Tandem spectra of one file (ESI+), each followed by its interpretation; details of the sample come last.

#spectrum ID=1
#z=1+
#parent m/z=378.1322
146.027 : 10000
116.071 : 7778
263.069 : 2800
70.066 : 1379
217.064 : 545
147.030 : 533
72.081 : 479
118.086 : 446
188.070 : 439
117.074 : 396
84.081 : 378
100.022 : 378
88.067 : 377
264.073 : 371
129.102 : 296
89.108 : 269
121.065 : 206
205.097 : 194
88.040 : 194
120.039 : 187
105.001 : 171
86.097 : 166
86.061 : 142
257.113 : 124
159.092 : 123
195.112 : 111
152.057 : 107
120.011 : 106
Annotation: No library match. Ranked ion formulas (unconfirmed): C14H24N3O7S+, score 0.59. Top candidate: [M+H]+ of C14H23N3O7S. Assuming C14H24N3O7S+: assigned ions: 263.069 C9H15N2O5S+, 217.064 C8H13N2O3S+, 188.070 C11H10NO2+, 146.027 C5H8NO2S+, 118.086 C5H12NO2+, 116.071 C5H10NO2+, 72.081 C4H10N+, 70.066 C4H8N+. RT = 438 s CE 30.

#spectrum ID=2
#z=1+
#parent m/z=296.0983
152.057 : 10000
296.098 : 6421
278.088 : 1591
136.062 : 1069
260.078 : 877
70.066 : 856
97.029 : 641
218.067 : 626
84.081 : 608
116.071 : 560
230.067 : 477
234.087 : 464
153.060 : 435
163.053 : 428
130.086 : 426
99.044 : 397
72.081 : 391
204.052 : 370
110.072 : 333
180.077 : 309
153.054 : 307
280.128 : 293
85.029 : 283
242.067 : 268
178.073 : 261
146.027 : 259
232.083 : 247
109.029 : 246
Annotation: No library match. Ranked ion formulas (unconfirmed): C11H14N5O5+, score 0.79; C11H22NO4S2+, score 0.15. Top candidate: [M+H]+ of C11H13N5O5. Assuming C11H14N5O5+: peaks explained: 278.088 C11H12N5O4+, 260.078 C11H10N5O3+, 230.067 C10H8N5O2+, 218.067 C9H8N5O2+, 152.057 C5H6N5O+, 136.062 C5H6N5+, 116.071 C5H10NO2+, 97.029 C5H5O2+, 84.081 C5H10N+, 70.066 C4H8N+. Losses from the precursor: H2O to 278.088. RT = 438 s CE 30.

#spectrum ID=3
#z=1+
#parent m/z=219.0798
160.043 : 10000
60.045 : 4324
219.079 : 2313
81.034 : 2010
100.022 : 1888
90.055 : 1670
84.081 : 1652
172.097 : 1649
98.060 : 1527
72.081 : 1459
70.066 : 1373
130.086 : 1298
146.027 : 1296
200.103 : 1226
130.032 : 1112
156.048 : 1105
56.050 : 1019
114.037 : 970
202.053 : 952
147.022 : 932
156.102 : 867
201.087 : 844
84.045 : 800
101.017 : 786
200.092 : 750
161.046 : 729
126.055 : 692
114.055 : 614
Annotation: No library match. No confident formula. Low-mass fragments fit 156.102 C8H14NO2+, 130.086 C6H12NO2+, 126.055 C6H8NO2+, 114.055 C5H8NO2+, 98.060 C5H8NO+, 90.055 C3H8NO2+, 84.081 C5H10N+, 84.045 C4H6NO+, 81.034 C5H5O+, 72.081 C4H10N+, 70.066 C4H8N+. RT = 439 s CE 30.

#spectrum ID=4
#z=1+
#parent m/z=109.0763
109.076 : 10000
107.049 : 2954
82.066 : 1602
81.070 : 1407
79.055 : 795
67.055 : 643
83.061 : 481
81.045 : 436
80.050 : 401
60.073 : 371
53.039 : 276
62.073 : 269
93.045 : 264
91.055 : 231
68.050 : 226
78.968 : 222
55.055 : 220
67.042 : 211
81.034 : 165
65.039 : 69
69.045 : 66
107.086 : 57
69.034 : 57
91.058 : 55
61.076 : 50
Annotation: Ion C6H9N2+, likely [M+H]+ of C6H8N2; structure open. RT = 439 s CE 30.

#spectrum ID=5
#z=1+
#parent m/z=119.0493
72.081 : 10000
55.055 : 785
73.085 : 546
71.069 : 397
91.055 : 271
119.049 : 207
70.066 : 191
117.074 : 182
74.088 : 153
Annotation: Tentative composition C8H7O+. This spectrum alone may not be enough to confirm it. Much of the strong signal is not assigned to this ion. The spectrum may be mixed. RT = 441 s CE 30.

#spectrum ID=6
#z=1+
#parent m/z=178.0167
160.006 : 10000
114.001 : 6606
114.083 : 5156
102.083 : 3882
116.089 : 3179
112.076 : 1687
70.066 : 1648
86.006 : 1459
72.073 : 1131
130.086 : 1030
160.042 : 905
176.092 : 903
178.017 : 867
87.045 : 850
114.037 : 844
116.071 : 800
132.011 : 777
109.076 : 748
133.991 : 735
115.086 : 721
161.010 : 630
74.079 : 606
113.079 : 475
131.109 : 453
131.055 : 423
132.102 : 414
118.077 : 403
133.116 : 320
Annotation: Ion C5H8NO4S+, likely [M+H]+ of C5H7NO4S; structure open. Estimated probability 0.73. RT = 441 s CE 30.
Peaks:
70.066 C4H8N+ loss of CO4S
86.006 C3H4NS+ loss of C2H4O4
87.045 C4H7O2+ loss of CHNO2S
114.001 C4H4NOS+ loss of CH2O2 + H2O
132.011 C4H6NO2S+ loss of CH2O2
133.991 C3H4NO3S+ loss of C2H4O
160.006 C5H6NO3S+ loss of H2O
178.017 C5H8NO4S+ precursor
Candidates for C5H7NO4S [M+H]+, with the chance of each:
Tidiacic, O=C(O)C1CSC(C(=O)O)N1, p=19%
O=C(O)CCC(N=S)C(=O)O (in silico), p=4%
2-(oxaldehydoylamino)-3-sulfanylpropanoic acid, O=CC(=O)NC(CS)C(=O)O, p=3%
not listed, p=74%

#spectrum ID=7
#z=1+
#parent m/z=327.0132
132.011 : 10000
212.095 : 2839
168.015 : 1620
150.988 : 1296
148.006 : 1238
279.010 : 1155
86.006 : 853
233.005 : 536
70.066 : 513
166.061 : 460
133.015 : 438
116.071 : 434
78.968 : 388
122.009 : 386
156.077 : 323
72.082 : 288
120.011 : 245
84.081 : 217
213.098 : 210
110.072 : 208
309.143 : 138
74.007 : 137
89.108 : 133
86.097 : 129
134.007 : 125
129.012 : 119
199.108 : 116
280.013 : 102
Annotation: Ion C9H15N2O5S3+, likely [M+H]+ of C9H14N2O5S3; structure open. Estimated probability 0.84. RT = 441 s CE 30.
Peaks:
70.066 C4H8N+
86.006 C3H4NS+
116.071 C5H10NO2+
132.011 C4H6NO2S+ loss of C5H9NO3S2
148.006 C4H6NO3S+ loss of C5H9NO2S2
150.988 C4H7O2S2+ loss of C5H8N2O3S
168.015 C4H10NO2S2+ loss of C5H5NO3S
233.005 C7H9N2O3S2+ loss of C2H6O2S
279.010 C8H11N2O5S2+ loss of CH4S

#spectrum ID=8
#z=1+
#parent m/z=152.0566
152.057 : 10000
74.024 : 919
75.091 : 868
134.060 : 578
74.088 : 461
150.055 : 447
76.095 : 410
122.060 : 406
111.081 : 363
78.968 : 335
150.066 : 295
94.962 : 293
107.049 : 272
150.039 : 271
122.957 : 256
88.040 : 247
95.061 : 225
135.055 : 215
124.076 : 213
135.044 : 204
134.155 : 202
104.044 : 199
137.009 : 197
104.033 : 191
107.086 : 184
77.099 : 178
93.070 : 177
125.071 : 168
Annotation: Tentative composition C5H6N5O+. This spectrum alone may not be enough to confirm it. RT = 442 s CE 30.

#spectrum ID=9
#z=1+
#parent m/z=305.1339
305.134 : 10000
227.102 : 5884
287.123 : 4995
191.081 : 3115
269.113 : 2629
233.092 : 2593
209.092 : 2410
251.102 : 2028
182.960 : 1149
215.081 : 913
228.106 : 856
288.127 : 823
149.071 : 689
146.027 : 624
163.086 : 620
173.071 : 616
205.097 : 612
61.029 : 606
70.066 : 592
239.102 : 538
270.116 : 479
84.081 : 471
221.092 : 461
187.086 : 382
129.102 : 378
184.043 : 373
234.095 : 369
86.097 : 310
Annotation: [M+H]+ of C12H20N2O7; probably Deoxyfructosazine, OCC(O)C(O)Cc1cnc(C(O)C(O)C(O)CO)cn1 or a near isomer. Estimated probability 0.71. RT = 444 s CE 30.
Peaks:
61.029 C2H5O2+
70.066 C4H8N+
84.081 C5H10N+
86.097 C5H12N+
129.102 C6H13N2O+ loss of C6H8O6
149.071 C8H9N2O+ loss of C4H12O6
163.086 C9H11N2O+ loss of C3H10O6
173.071 C10H9N2O+ loss of C2H12O6
187.086 C11H11N2O+ loss of CH10O6
191.081 C10H11N2O2+ loss of C2H10O5
205.097 C11H13N2O2+ loss of CH8O5
209.092 C10H13N2O3+ loss of C2H8O4
215.081 C12H11N2O2+ loss of H10O5
221.092 C11H13N2O3+ loss of CH8O4
227.102 C10H15N2O4+ loss of C2H6O3
233.092 C12H13N2O3+ loss of H8O4
239.102 C11H15N2O4+ loss of CH6O3
251.102 C12H15N2O4+ loss of 3 H2O
269.113 C12H17N2O5+ loss of 2 H2O
287.123 C12H19N2O6+ loss of H2O
305.134 C12H21N2O7+ precursor
Candidates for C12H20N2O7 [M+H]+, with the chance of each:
Deoxyfructosazine, OCC(O)C(O)Cc1cnc(C(O)C(O)C(O)CO)cn1, p=11%
OCC(O)C(O)Cc1cncc(C(O)C(O)C(O)CO)n1, p=10%
not listed, p=79%

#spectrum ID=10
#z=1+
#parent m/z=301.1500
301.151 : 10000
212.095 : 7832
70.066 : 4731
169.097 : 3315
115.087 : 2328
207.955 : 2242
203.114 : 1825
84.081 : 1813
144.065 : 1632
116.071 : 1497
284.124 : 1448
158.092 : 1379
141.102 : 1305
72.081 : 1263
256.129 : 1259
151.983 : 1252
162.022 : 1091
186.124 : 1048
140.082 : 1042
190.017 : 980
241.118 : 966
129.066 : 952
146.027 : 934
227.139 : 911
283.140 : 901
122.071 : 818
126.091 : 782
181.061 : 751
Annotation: Tentative composition C12H21N4O5+. Estimated probability 0.69. RT = 444 s CE 30.
Peaks:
70.066 C4H8N+
72.081 C4H10N+
84.081 C5H10N+
115.087 C5H11N2O+ loss of C7H10N2O4
116.071 C5H10NO2+ loss of C7H11N3O3
122.071 C6H8N3+ loss of C6H13NO5
126.091 C7H12NO+ loss of C5H9N3O4
129.066 C5H9N2O2+ loss of C7H12N2O3
140.082 C6H10N3O+ loss of C6H11NO4
141.102 C7H13N2O+ loss of C5H8N2O4
144.065 C6H10NO3+ loss of C6H11N3O2
158.092 C6H12N3O2+ loss of C6H9NO3
169.097 C8H13N2O2+ loss of C4H8N2O3
181.061 C8H9N2O3+ loss of C4H12N2O2
186.124 C8H16N3O2+ loss of C4H5NO3
203.114 C7H15N4O3+ loss of C5H6O2
227.139 C11H19N2O3+ loss of CH2N2O2
241.118 C11H17N2O4+ loss of CH4N2O
256.129 C11H18N3O4+ loss of CH3NO
283.140 C12H19N4O4+ loss of H2O
284.124 C12H18N3O5+ loss of NH3
301.151 C12H21N4O5+ precursor

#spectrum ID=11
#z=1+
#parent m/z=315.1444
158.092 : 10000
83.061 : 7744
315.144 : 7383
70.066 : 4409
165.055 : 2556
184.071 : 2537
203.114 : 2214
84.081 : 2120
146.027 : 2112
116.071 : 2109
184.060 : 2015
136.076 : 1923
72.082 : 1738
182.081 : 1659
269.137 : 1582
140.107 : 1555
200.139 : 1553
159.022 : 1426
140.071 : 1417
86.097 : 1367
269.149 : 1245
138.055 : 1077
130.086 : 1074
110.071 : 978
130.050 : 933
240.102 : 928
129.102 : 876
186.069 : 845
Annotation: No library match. Ranked ion formulas (unconfirmed): C16H19N4O3+, score 0.31. Low-mass fragments fit 158.092 C6H12N3O2+, 140.107 C8H14NO+, 140.071 C7H10NO2+, 136.076 C8H10NO+, 130.086 C6H12NO2+, 130.050 C5H8NO3+, 129.102 C6H13N2O+, 116.071 C5H10NO2+, 110.071 C5H8N3+, 86.097 C5H12N+, 84.081 C5H10N+, 83.061 C4H7N2+, 72.082 C4H10N+, 70.066 C4H8N+. RT = 445 s CE 30.

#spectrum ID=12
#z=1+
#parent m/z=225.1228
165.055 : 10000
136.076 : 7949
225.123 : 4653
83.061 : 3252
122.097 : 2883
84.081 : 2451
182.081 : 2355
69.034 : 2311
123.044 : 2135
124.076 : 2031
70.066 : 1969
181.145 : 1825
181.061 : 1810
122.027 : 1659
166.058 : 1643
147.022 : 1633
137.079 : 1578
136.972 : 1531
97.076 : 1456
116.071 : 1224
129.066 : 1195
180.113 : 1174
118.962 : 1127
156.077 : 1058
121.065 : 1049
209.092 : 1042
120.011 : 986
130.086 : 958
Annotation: Ion C11H17N2O3+, likely [M+H]+ of C11H16N2O3; structure open. Estimated probability 0.75. The spectrum may be mixed. RT = 445 s CE 30.
Peaks:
69.034 C4H5O+ loss of C7H12N2O2
70.066 C4H8N+ loss of C7H9NO3
83.061 C4H7N2+ loss of C7H10O3
84.081 C5H10N+ loss of C6H7NO3
97.076 C5H9N2+ loss of C6H8O3
116.071 C5H10NO2+ loss of C6H7NO
121.065 C8H9O+ loss of C3H8N2O2
122.097 C8H12N+ loss of C3H5NO3
123.044 C7H7O2+ loss of C4H10N2O
124.076 C7H10NO+ loss of C4H7NO2
129.066 C5H9N2O2+ loss of C6H8O
130.086 C6H12NO2+ loss of C5H5NO
136.076 C8H10NO+ loss of C3H7NO2
165.055 C9H9O3+ loss of C2H8N2
181.061 C8H9N2O3+ loss of C3H8
182.081 C9H12NO3+ loss of C2H5N
209.092 C10H13N2O3+ loss of CH4
225.123 C11H17N2O3+ precursor

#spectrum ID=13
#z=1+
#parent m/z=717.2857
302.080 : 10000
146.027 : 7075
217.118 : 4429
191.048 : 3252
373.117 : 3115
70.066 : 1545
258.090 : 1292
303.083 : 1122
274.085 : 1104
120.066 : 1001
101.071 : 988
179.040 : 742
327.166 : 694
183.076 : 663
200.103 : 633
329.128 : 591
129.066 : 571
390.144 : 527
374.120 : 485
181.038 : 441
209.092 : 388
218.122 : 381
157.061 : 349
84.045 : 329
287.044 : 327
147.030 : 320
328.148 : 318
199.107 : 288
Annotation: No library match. No confident formula. Low-mass fragments fit 129.066 C5H9N2O2+, 120.066 C4H10NO3+, 101.071 C4H9N2O+, 70.066 C4H8N+. RT = 445 s CE 30.

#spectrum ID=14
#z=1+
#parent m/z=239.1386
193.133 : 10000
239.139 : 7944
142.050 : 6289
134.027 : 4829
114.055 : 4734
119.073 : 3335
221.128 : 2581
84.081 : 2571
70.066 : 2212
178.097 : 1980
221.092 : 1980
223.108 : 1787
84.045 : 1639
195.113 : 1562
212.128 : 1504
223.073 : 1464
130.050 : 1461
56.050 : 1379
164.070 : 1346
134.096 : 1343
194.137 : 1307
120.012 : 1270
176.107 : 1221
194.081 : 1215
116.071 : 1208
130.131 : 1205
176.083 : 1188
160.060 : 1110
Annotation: Ion C12H19N2O3+, likely [M+H]+ of C12H18N2O3; structure open. Estimated probability 0.79. RT = 446 s CE 30.
Peaks:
56.050 C3H6N+ loss of C9H13NO3
70.066 C4H8N+ loss of C8H11NO3
84.045 C4H6NO+ loss of C8H13NO2
84.081 C5H10N+ loss of C7H9NO3
114.055 C5H8NO2+ loss of C7H11NO
116.071 C5H10NO2+ loss of C7H9NO
119.073 C8H9N+•
130.050 C5H8NO3+ loss of C7H11N
134.096 C9H12N+ loss of C3H7NO3
142.050 C6H8NO3+ loss of C6H11N
164.070 C9H10NO2+ loss of C3H9NO
176.083 C11H12O2+•
176.107 C11H14NO+ loss of CH5NO2
193.133 C11H17N2O+ loss of CH2O2
194.081 C10H12NO3+ loss of C2H7N
195.113 C10H15N2O2+ loss of C2H4O
212.128 C11H18NO3+ loss of HCN
221.128 C12H17N2O2+ loss of H2O
223.108 C11H15N2O3+ loss of CH4
239.139 C12H19N2O3+ precursor
Candidates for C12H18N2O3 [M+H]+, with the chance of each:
NCCCNC(Cc1ccc(O)cc1)C(=O)O, p=14%
not listed, p=86%

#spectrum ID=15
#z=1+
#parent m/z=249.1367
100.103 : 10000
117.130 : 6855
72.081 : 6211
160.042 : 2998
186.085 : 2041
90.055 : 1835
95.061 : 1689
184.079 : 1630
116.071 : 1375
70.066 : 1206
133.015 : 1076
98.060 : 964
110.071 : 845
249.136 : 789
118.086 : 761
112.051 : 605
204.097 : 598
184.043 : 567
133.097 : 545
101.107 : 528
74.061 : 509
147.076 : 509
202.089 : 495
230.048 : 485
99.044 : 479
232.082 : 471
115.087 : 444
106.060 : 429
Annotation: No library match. No confident formula. Low-mass fragments fit 133.097 C5H13N2O2+, 118.086 C5H12NO2+, 116.071 C5H10NO2+, 112.051 C4H6N3O+, 110.071 C5H8N3+, 98.060 C5H8NO+, 95.061 C5H7N2+, 90.055 C3H8NO2+, 74.061 C3H8NO+, 72.081 C4H10N+, 70.066 C4H8N+. RT = 448 s CE 30.

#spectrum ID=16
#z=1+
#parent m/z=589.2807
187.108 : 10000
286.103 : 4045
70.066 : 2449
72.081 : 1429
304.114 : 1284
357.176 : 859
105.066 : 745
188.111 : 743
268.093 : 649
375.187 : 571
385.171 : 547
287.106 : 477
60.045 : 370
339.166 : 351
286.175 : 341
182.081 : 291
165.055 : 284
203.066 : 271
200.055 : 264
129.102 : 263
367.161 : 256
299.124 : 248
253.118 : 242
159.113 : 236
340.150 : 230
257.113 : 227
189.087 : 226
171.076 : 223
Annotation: Ion C24H41N6O11+, likely [M+H]+ of C24H40N6O11; structure open. This scan alone may not settle the call. Estimated probability 0.84. RT = 453 s CE 30.
Peaks:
70.066 C4H8N+
72.081 C4H10N+
105.066 C3H9N2O2+
187.108 C8H15N2O3+
268.093 C11H14N3O5+
286.103 C11H16N3O6+

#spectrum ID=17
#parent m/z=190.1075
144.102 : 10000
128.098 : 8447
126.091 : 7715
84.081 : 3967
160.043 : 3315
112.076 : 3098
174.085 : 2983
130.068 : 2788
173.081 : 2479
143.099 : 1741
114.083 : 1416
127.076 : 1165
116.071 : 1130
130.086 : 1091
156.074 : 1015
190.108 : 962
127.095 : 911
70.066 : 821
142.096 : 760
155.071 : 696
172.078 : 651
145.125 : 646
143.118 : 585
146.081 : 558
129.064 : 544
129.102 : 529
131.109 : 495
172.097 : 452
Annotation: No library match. No confident formula. Losses from the precursor: NH3 to 173.081, CH2O2 to 144.102, C2H4O2 to 130.086, CH2O2 + H2O to 126.091. Low-mass fragments fit 146.081 C6H12NO3+, 144.102 C7H14NO2+, 130.086 C6H12NO2+, 127.076 C7H11O2+, 126.091 C7H12NO+, 116.071 C5H10NO2+, 112.076 C6H10NO+, 84.081 C5H10N+, 70.066 C4H8N+. RT = 453 s CE 30.

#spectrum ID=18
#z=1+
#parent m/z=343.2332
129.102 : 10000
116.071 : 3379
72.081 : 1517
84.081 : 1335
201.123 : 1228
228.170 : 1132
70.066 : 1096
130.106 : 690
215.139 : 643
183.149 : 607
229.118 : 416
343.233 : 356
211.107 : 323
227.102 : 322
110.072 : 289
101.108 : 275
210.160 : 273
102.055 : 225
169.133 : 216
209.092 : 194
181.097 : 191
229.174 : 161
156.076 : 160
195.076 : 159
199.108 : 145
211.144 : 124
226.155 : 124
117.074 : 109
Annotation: Tentatively Lys-Val-Pro, CC(C)C(NC(=O)C(N)CCCCN)C(=O)N1CCCC1C(=O)O or a related isomer (C16H30N4O4, [M+H]+). Estimated probability 0.67. RT = 454 s CE 30.
Peaks:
70.066 C4H8N+
72.081 C4H10N+
84.081 C5H10N+
116.071 C5H10NO2+
129.102 C6H13N2O+
183.149 C10H19N2O+ loss of C6H12N2O3
201.123 C9H17N2O3+ loss of C7H14N2O
215.139 C10H19N2O3+ loss of C6H12N2O
228.170 C11H22N3O2+ loss of C5H9NO2
229.118 C10H17N2O4+ loss of C6H14N2
343.233 C16H31N4O4+ precursor
Candidates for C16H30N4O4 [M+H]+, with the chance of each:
Lys-Val-Pro, CC(C)C(NC(=O)C(N)CCCCN)C(=O)N1CCCC1C(=O)O, p=67%
not listed, p=33%

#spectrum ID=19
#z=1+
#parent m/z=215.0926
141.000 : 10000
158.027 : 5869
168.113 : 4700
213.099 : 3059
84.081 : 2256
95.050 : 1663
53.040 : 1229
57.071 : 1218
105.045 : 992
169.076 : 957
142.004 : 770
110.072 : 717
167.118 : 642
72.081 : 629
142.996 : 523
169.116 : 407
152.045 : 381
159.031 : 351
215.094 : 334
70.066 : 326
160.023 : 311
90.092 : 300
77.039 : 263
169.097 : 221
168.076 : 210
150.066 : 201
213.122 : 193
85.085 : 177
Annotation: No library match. No confident formula. Low-mass fragments fit 110.072 C5H8N3+, 105.045 C6H5N2+, 95.050 C6H7O+, 84.081 C5H10N+, 72.081 C4H10N+. The spectrum may be mixed. RT = 454 s CE 30.

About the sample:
Species: Mus musculus gut microbiota
Instrument: Thermo Q Exactive Orbitrap
Study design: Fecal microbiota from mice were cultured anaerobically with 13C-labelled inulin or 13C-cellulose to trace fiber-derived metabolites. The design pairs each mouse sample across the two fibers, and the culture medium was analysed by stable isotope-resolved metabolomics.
Treatment: 13C-cellulose
Method: HILIC positive mode
Dose: 4 g/L
Time: 24 h
Material: culture medium of fecal microbiota
Study: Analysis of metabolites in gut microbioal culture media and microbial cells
